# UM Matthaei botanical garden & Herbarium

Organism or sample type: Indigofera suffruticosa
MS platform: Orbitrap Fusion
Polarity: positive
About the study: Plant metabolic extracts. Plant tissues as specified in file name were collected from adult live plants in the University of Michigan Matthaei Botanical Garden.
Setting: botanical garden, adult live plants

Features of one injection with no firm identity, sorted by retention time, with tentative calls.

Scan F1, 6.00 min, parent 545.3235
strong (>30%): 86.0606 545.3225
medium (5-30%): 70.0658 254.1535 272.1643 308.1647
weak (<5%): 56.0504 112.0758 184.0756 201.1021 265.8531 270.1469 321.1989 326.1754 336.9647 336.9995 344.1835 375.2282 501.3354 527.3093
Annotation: Tentative formulas, best first: C30H45N2O7+ (77% of fragment height). By mass alone: 112.0758 C6H10NO+, 86.0606 C4H8NO+, 70.0658 C4H8N+.

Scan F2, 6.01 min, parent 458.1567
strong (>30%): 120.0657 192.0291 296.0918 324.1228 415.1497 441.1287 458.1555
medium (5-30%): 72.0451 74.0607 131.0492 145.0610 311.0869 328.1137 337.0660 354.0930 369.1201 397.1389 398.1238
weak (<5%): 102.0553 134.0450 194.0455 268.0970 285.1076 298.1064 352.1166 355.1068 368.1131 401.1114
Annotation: Ion formula probably C22H24N3O8+. Confidence 0.65.
Peak formulas, by exact mass: 458.1555 C22H24N3O8+ precursor; 441.1287 C22H21N2O8+ loss of NH3; 415.1497 C21H23N2O7+ loss of HNCO; 398.1238 C21H20NO7+ loss of CH4N2O; 397.1389 C21H21N2O6+ loss of CH3NO2; 354.0930 C14H16N3O8+ loss of C8H8; 352.1166 C20H18NO5+ loss of C2H6N2O3; 337.0660 C14H13N2O8+ loss of C8H11N; 328.1137 C13H18N3O7+ loss of C9H6O; 324.1228 C19H18NO4+ loss of C3H6N2O4; 311.0869 C13H15N2O7+ loss of C9H9NO; 298.1064 C17H16NO4+ loss of C5H8N2O4; 296.0918 C17H14NO4+ loss of C5H10N2O4; 192.0291 C9H6NO4+; 145.0610 C5H9N2O3+; 134.0450 C4H8NO4+; 131.0492 C9H7O+; 120.0657 C4H10NO3+; 74.0607 C3H8NO+; 72.0451 C3H6NO+

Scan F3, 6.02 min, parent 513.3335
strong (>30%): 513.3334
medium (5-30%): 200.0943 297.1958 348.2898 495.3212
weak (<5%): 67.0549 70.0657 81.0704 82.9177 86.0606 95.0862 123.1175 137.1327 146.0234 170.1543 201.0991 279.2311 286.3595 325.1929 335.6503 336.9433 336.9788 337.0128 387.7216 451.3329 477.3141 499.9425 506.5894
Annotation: Ion formula probably C30H45N2O5+. Confidence 0.63.
Peak formulas, by exact mass: 513.3334 C30H45N2O5+ precursor; 495.3212 C30H43N2O4+ loss of H2O; 451.3329 C29H43N2O2+ loss of CH2O3; 348.2898 C22H38NO2+ loss of C8H7NO3; 325.1929 C20H25N2O2+ loss of C10H20O3; 297.1958 C19H25N2O+; 279.2311 C18H31O2+; 200.0943 C12H12N2O+•; 170.1543 C10H20NO+; 137.1327 C10H17+; 123.1175 C9H15+; 95.0862 C7H11+; 86.0606 C4H8NO+; 81.0704 C6H9+; 70.0657 C4H8N+; 67.0549 C5H7+

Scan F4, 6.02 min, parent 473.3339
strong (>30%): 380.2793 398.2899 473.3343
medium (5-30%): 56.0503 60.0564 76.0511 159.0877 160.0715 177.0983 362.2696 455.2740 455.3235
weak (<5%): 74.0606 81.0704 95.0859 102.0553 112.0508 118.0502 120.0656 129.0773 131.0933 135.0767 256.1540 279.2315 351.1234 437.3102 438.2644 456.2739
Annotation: Tentative formulas, best first: C23H45N4O6+ (93% of fragment height). Precursor loses H2O to 455.3235. By mass alone: 120.0656 C4H10NO3+, 74.0606 C3H8NO+, 56.0503 C3H6N+.

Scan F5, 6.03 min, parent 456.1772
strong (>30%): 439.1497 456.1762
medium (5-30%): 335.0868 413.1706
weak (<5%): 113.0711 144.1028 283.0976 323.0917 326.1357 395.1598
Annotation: Likely formula C23H25N3O7 ([M+H]+, ion C23H26N3O7+). Confidence 0.76.
Chance of each structure for C23H25N3O7 [M+H]+: NC(=O)NCCCC(NC(=O)COc1ccc2c(c1)OC(c1ccccc1)CC2=O)C(=O)O (in silico): 0.09; NC(=O)NCCCC(NC(=O)COc1ccc2c(c1)C(=O)CC(c1ccccc1)O2)C(=O)O (in silico): 0.03; something else: 0.88
Peak formulas, by exact mass: 456.1762 C23H26N3O7+ precursor; 439.1497 C23H23N2O7+ loss of NH3; 413.1706 C22H25N2O6+ loss of HNCO; 395.1598 C22H23N2O5+ loss of CH3NO2; 335.0868 C15H15N2O7+ loss of C8H11N; 326.1357 C14H20N3O6+ loss of C9H6O

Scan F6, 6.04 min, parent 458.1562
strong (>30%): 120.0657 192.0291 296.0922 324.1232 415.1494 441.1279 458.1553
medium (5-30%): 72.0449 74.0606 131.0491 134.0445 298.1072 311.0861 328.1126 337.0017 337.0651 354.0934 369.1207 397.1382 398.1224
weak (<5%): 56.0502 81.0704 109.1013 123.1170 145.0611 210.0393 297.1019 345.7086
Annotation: Ion formula probably C22H24N3O8+. Confidence 0.65.
Peak formulas, by exact mass: 458.1553 C22H24N3O8+ precursor; 441.1279 C22H21N2O8+ loss of NH3; 415.1494 C21H23N2O7+ loss of HNCO; 398.1224 C21H20NO7+ loss of CH4N2O; 397.1382 C21H21N2O6+ loss of CH3NO2; 354.0934 C14H16N3O8+ loss of C8H8; 337.0651 C14H13N2O8+ loss of C8H11N; 328.1126 C13H18N3O7+ loss of C9H6O; 324.1232 C19H18NO4+ loss of C3H6N2O4; 311.0861 C13H15N2O7+ loss of C9H9NO; 298.1072 C17H16NO4+ loss of C5H8N2O4; 297.1019 C20H13N2O+ loss of C2H11NO7; 296.0922 C17H14NO4+ loss of C5H10N2O4; 210.0393 C9H8NO5+; 192.0291 C9H6NO4+; 145.0611 C5H9N2O3+; 134.0445 C4H8NO4+; 131.0491 C9H7O+; 123.1170 C9H15+; 120.0657 C4H10NO3+; 109.1013 C8H13+; 81.0704 C6H9+; 74.0606 C3H8NO+; 72.0449 C3H6NO+; 56.0502 C3H6N+

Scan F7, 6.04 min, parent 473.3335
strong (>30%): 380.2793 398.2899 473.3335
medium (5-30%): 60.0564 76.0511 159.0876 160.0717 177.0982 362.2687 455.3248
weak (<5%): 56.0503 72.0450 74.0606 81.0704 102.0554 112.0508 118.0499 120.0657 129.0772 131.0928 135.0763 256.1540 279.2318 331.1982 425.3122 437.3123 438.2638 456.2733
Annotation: Tentative formulas, best first: C23H45N4O6+ (97% of fragment height). If right, neutral C23H44N4O6, [M+H]+. Assuming C23H45N4O6+: main product ions: 455.3248 C23H43N4O5+, 437.3123 C23H41N4O4+, 398.2899 C22H40NO5+, 380.2793 C22H38NO4+, 362.2687 C22H36NO3+, 279.2318 C18H31O2+, 256.1540 C13H22NO4+, 177.0982 C5H13N4O3+, 160.0717 C5H10N3O3+, 159.0876 C5H11N4O2+, 131.0928 C4H11N4O+, 129.0772 C4H9N4O+, 120.0657 C4H10NO3+, 112.0508 C4H6N3O+, 74.0606 C3H8NO+, 56.0503 C3H6N+. Precursor loses H2O to 455.3248.

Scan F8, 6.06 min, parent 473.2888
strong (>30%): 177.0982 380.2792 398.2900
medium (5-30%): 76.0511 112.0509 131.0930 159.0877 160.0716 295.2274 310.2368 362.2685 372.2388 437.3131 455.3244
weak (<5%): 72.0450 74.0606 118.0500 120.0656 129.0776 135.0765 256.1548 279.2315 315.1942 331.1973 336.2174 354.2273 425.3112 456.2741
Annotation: Ion formula probably C28H41O6+. This scan alone may not settle the call.

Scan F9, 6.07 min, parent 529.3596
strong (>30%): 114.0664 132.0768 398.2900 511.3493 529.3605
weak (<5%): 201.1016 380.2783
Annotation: Tentative formulas, best first: C26H49N4O7+ (100% of fragment height). If right, neutral C26H48N4O7, [M+H]+. Assuming C26H49N4O7+: fragment formulas: 511.3493 C26H47N4O6+, 398.2900 C22H40NO5+, 132.0768 C4H10N3O2+, 114.0664 C4H8N3O+. Precursor loses H2O to 511.3493.

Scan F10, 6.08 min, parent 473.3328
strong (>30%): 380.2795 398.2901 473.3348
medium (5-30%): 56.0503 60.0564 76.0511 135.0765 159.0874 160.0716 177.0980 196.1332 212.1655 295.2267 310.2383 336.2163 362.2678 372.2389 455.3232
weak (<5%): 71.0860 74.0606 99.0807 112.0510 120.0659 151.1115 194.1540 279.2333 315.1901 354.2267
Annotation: Tentative formulas, best first: C23H45N4O6+ (96% of fragment height). Precursor loses H2O to 455.3232. By mass alone: 120.0659 C4H10NO3+, 99.0807 C6H11O+, 74.0606 C3H8NO+, 71.0860 C5H11+, 56.0503 C3H6N+.

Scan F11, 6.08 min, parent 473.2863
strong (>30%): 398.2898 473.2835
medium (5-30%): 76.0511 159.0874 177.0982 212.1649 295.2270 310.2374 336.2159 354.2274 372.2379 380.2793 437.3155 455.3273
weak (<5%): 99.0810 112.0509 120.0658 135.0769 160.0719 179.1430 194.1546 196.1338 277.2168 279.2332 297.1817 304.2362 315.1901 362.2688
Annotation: By mass alone: 120.0658 C4H10NO3+, 99.0810 C6H11O+.

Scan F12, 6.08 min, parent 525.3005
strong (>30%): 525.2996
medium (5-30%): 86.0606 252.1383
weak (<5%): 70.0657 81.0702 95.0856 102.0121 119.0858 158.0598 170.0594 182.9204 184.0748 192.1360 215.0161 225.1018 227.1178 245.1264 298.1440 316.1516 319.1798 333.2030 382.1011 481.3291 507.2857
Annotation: By mass alone: 86.0606 C4H8NO+, 70.0657 C4H8N+.

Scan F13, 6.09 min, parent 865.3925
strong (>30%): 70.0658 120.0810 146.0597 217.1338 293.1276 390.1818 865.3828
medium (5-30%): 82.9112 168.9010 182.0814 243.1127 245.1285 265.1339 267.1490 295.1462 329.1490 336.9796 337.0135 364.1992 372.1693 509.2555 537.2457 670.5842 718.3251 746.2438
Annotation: By mass alone: 120.0810 C8H10N+, 70.0658 C4H8N+. Commonly read as 120.0810 (phenylalanine immonium), 70.0658 (proline immonium), though other structures fit.

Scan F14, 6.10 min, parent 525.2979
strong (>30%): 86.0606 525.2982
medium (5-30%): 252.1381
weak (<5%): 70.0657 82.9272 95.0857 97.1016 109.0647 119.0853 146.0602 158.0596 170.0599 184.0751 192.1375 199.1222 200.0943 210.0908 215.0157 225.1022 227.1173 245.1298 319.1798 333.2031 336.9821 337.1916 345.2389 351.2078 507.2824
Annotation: Tentative formulas, best first: C27H45N2O6S+ (94% of fragment height). By mass alone: 86.0606 C4H8NO+, 70.0657 C4H8N+.

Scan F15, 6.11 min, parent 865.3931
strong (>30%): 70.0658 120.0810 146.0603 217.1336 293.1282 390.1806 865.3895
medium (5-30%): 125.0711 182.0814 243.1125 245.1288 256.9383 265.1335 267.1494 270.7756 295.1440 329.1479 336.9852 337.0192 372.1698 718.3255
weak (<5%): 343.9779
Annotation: By mass alone: 125.0711 C6H9N2O+, 120.0810 C8H10N+, 70.0658 C4H8N+. Commonly read as 120.0810 (phenylalanine immonium), 70.0658 (proline immonium), though other structures fit.
